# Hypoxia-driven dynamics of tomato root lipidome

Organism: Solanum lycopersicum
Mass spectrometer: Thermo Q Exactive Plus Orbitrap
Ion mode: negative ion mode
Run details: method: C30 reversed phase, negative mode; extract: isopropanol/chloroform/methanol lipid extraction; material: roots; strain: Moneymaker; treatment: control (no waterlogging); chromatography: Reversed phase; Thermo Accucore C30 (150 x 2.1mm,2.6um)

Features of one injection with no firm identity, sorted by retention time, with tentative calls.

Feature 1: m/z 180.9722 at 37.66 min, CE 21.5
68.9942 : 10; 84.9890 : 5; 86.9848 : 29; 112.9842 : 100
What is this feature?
Likely inorganic or metal-containing ion. (p = 0.80)

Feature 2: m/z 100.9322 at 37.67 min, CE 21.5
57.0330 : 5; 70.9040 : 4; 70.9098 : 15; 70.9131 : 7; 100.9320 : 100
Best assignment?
Likely inorganic or metal-containing ion. (p = 0.80)

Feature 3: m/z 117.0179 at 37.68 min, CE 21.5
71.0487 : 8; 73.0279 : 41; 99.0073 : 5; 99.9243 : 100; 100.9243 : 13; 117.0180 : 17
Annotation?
Likely inorganic or metal-containing ion. (p = 0.80) The spectrum may be mixed.
